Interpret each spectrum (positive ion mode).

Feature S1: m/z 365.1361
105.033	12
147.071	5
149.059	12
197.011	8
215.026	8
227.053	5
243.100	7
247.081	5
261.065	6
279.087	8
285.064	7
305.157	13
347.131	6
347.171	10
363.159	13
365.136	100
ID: Best ion formula, uncertain: C20H22NaO5+. This ion alone may not settle the call. RT 162 s.

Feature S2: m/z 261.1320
79.056	11
81.071	17	C6H9+
93.071	8	C7H9+
95.050	7	C6H7O+
95.086	57	C7H11+
97.065	5	C6H9O+
103.055	4	C8H7+
105.068	13	C8H9+
109.063	4
109.102	5	C8H13+
112.040	4
119.084	5
121.103	4
123.081	100	C8H11O+
124.083	6
149.096	5	C10H13O+
151.076	28	C9H11O2+
169.088	6	C9H13O3+
187.095	4	C9H15O4+
197.013	6
205.087	5
215.060	4
ID: The ion is C12H21O6+. A better scan would help confirm this. Estimated probability 0.95. RT 164 s.

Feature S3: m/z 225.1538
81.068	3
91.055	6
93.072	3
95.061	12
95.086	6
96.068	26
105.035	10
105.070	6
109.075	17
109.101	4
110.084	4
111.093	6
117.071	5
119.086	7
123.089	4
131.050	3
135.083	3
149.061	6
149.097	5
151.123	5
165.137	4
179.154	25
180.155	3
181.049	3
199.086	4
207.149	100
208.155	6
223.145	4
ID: Unknown. RT 165 s.

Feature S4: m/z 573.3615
86.097	26	C5H12N+
130.050	18	C5H8NO3+
147.077	70	C5H11N2O3+
148.080	5
170.046	6
173.129	8	C8H17N2O2+
199.180	100	C11H23N2O+
200.183	11
201.123	21	C9H17N2O3+
213.086	5
227.175	93	C12H23N2O2+
228.178	10
230.113	13	C9H16N3O4+
231.098	11
248.123	94	C9H18N3O5+
249.127	11
258.107	5
261.109	6
283.153	6
314.208	5
326.242	13
329.184	9	C14H25N4O5+
337.104	17
347.192	15
365.136	27
427.291	11
555.349	4	C26H47N6O7+
573.363	7	C26H49N6O8+ (precursor)
ID: Tentatively CCC(C)C(NC(=O)C(N)CC(C)C)C(=O)NC(C(=O)NC(C(=O)NC(CCC(N)=O)C(=O)O)C(C)O)C(C)C or a related isomer (C26H48N6O8, [M+H]+). Estimated probability 0.52. RT 167 s.
Ranked candidates for C26H48N6O8 [M+H]+: CCC(C)C(NC(=O)C(N)CC(C)C)C(=O)NC(C(=O)NC(C(=O)NC(CCC(N)=O)C(=O)O)C(C)O)C(C)C: 25%; none of these: 75%

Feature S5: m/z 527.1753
149.058	7
181.050	9	C9H9O4+
211.081	4	C7H15O7+
220.073	6
221.081	8
225.089	4
227.056	4	C10H11O6+
265.108	7
265.140	10	C13H22NaO4+
266.146	6
267.083	7
267.121	12
267.154	8	C13H24NaO4+
269.131	8
281.134	18
283.028	6
283.151	49
284.153	9
315.100	6
317.138	5
329.088	17
330.086	4
337.106	19	C20H17O5+
338.110	8
465.177	13	C21H30NaO10+
466.179	6
467.154	8	C20H28NaO11+
527.174	100	C22H32NaO13+ (precursor)
ID: Likely formula C22H32O13 ([M+Na]+, ion C22H32NaO13+). Likely class: Saccharolipids. A better scan would help confirm this. Estimated probability 0.89. RT 167 s.
Ranked candidates for C22H32O13 [M+Na]+: COc1cc(CC(O)CO)ccc1OC1OC(COC(=O)CC(C)(O)CC(=O)O)C(O)C(O)C1O (in silico): 13%; none of these: 87%

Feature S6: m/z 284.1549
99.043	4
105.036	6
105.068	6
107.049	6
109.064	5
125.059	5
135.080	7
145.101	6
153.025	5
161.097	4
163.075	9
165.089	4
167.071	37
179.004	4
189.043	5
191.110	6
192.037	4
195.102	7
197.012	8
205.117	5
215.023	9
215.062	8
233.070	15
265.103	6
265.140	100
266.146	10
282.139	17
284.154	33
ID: Reads as calcium adduct ion (CaC13H26NO3+). Estimated probability 0.53. RT 169 s.

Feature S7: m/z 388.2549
87.045	4	C4H7O2+
89.060	100	C4H9O2+ from *CCOCCO
90.065	6
105.035	3
107.070	3
133.086	98	C6H13O3+ from *CCOCCOCCO
134.091	4
177.113	23	C8H17O4+ from *CCOCCOCCOCCO
205.091	3
221.139	3
327.200	2
371.228	13	C16H35O9+
ID: Likely Octaethylene glycol, OCCOCCOCCOCCOCCOCCOCCOCCO (C16H34O9, [M+NH4]+). Likely class: Organooxygen compounds. Estimated probability 0.88. RT 170 s.
Ranked candidates for C16H34O9 [M+NH4]+: Octaethylene glycol, OCCOCCOCCOCCOCCOCCOCCOCCO: 88%; none of these: 12%

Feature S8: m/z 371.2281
89.061	100	C4H9O2+ from *CCOCCO
90.063	6
99.049	4
105.034	7	C7H5O+
107.050	4
107.072	7	C4H11O3+ from *OCCOCCO
133.086	58	C6H13O3+ from *CCOCCOCCO
149.061	11	C9H9O2+
167.060	3
177.112	10	C8H17O4+ from *CCOCCOCCOCCO
197.014	3
205.036	3
205.092	7
233.073	6
285.061	4
369.180	9
ID: Likely Octaethylene glycol, OCCOCCOCCOCCOCCOCCOCCOCCO (C16H34O9, [M+H]+). Likely class: Organooxygen compounds. Estimated probability 0.89. RT 170 s.
Ranked candidates for C16H34O9 [M+H]+: Octaethylene glycol, OCCOCCOCCOCCOCCOCCOCCOCCO: 89%; none of these: 11%

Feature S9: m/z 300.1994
81.071	19	C6H9+
84.080	21
95.049	11	C6H7O+
95.086	10	C7H11+
99.044	36	C5H7O2+
102.092	25
105.035	6	C7H5O+
111.043	6	C6H7O2+
115.039	16	C5H7O3+
123.078	8
123.117	52	C9H15+
126.054	11
143.094	93
144.065	7
145.050	71	C6H9O4+
146.052	7
159.066	55	C7H11O4+
162.077	8	C6H12NO4+
169.096	11
202.108	100	C9H16NO4+
203.109	13
216.123	80	C10H18NO4+
217.126	12
227.139	16
228.122	11
245.149	25
246.155	7
250.156	7
ID: Best ion formula, uncertain: C12H30NO7+. The call may need more than this one scan. Estimated probability 0.65. RT 172 s.

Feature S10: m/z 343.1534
95.049	3
105.034	89	C7H5O+
106.037	6
109.060	2
121.099	2
123.082	3
131.087	2
137.060	2
151.074	2
163.076	100	C10H11O2+
164.078	9
165.092	3
181.050	12	C9H9O4+
182.060	2
201.044	2
209.116	2
213.051	2
215.023	4
231.053	6
245.044	5	C13H9O5+
249.063	6
341.161	4
341.194	8
ID: [M+H]+ of C20H22O5; best candidate, uncertain: Di(propylene glycol) dibenzoate, CC(COCC(C)OC(=O)c1ccccc1)OC(=O)c1ccccc1. Likely class: Benzene and substituted derivatives. Estimated probability 0.59. RT 178 s.
Ranked candidates for C20H22O5 [M+H]+: Di(propylene glycol) dibenzoate, CC(COCC(C)OC(=O)c1ccccc1)OC(=O)c1ccccc1: 59%; 2-(2-benzoyloxypropoxy)propyl benzoate, CC(COC(=O)c1ccccc1)OCC(C)OC(=O)c1ccccc1: 11%; 3-(3-benzoyloxypropoxy)propyl benzoate, O=C(OCCCOCCCOC(=O)c1ccccc1)c1ccccc1: 10%; 2-(1-benzoyloxypropan-2-yloxy)propyl benzoate, CC(COC(=O)c1ccccc1)OC(C)COC(=O)c1ccccc1: 9%; none of these: 11%

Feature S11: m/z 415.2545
87.047	8
89.060	100	C4H9O2+ from *CCOCCO
90.065	5
107.070	5	C4H11O3+ from *OCCOCCO
123.043	4
133.087	83	C6H13O3+ from *CCOCCOCCO
134.089	3
149.059	3
149.095	3
159.066	5	C7H11O4+
177.113	23	C8H17O4+ from *CCOCCOCCOCCO
178.117	3
202.109	12
207.100	3
216.127	4
231.056	12
233.077	4
239.069	7
239.127	17
240.124	3
241.103	7
242.085	3
247.085	3
249.067	9
257.075	4
258.030	3
259.088	3
413.221	7
ID: Likely Nonaethylene glycol, OCCOCCOCCOCCOCCOCCOCCOCCOCCO (C18H38O10, [M+H]+). Likely class: Organooxygen compounds. Estimated probability 0.77. RT 178 s.
Ranked candidates for C18H38O10 [M+H]+: Nonaethylene glycol, OCCOCCOCCOCCOCCOCCOCCOCCOCCO: 77%; none of these: 23%

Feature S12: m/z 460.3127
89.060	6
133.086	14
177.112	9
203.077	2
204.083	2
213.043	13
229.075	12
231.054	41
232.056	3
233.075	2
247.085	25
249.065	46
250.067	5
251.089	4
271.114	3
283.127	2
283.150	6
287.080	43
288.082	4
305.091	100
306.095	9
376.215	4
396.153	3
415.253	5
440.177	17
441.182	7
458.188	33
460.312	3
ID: Best ion formula, uncertain: C20H46NO10+. A better scan would help confirm this. Some main peaks are unassigned, so the spectrum may be mixed. RT 179 s.

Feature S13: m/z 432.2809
70.066	3
86.098	4
87.044	6	C4H7O2+
89.060	85	C4H9O2+ from *CCOCCO
90.064	7
107.069	4
133.086	100	C6H13O3+ from *CCOCCOCCO
134.090	5
150.056	3
151.041	3
175.100	3
177.112	25	C8H17O4+ from *CCOCCOCCOCCO
213.047	2
221.137	5	C10H21O5+ from *CCOCCOCCOCCOCCO
225.109	3
231.055	10
247.111	17
248.118	3
249.066	13
251.085	3
255.119	2
261.107	4
267.071	3
275.076	4
283.173	3
303.085	4
305.091	5
415.253	11	C18H39O10+
ID: Likely Nonaethylene glycol, OCCOCCOCCOCCOCCOCCOCCOCCOCCO (C18H38O10, [M+NH4]+). Likely class: Organooxygen compounds. Estimated probability 0.83. RT 180 s.
Ranked candidates for C18H38O10 [M+NH4]+: Nonaethylene glycol, OCCOCCOCCOCCOCCOCCOCCOCCOCCO: 83%; none of these: 17%

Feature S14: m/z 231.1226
69.072	25	C5H9+
83.087	99	C6H11+
87.082	32	C5H11O+
91.056	24	C7H7+
93.070	48	C7H9+
95.052	17
111.080	19	C7H11O+
121.064	21	C8H9O+
123.080	24	C8H11O+
131.000	19
139.008	22
149.012	23
151.074	31	C9H11O2+
157.016	25
157.086	44	C8H13O3+
169.084	19	C9H13O3+
171.032	26
175.029	39
175.095	26	C8H15O4+
184.169	19
185.051	16
187.027	19
189.044	21
193.039	41
195.034	33
205.037	19
213.043	100
213.111	21	C11H17O4+
ID: Best ion formula, uncertain: C11H19O5+. The call may need more than this one scan. Estimated probability 0.72. RT 180 s.
Ranked candidates for C11H18O5 [M+H]+: 8-(oxiran-2-ylmethoxy)-8-oxooctanoic acid, O=C(O)CCCCCCC(=O)OCC1CO1: 15%; none of these: 85%

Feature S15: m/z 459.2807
87.045	5	C4H7O2+
89.061	92	C4H9O2+ from *CCOCCO
90.065	4
105.033	4	C7H5O+
133.086	100	C6H13O3+ from *CCOCCOCCO
134.089	8
177.112	25	C8H17O4+ from *CCOCCOCCOCCO
181.050	3
219.059	3
227.128	6	C12H19O4+
229.070	4
231.053	5
233.077	4
243.084	3
246.132	3
249.083	3
249.109	4
253.108	4
253.139	5
255.096	3
255.122	5
257.138	3
261.107	3
265.140	3
275.087	3
299.121	4
457.212	3
459.279	3	C20H43O11+ (precursor)
ID: Likely decaethylene glycol, OCCOCCOCCOCCOCCOCCOCCOCCOCCOCCO (C20H42O11, [M+H]+). Likely class: Organooxygen compounds. Estimated probability 0.87. RT 186 s.
Ranked candidates for C20H42O11 [M+H]+: decaethylene glycol, OCCOCCOCCOCCOCCOCCOCCOCCOCCOCCO: 87%; none of these: 13%

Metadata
Organism: Homo sapiens
Mass spectrometer: maXis
Preparation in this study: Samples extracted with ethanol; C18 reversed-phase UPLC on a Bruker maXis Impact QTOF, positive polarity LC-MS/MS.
Material: oral cavity swab
Clinical group: healthy late preterm infant
Method: C18 RP-UPLC maXis Impact positive mode
Tags: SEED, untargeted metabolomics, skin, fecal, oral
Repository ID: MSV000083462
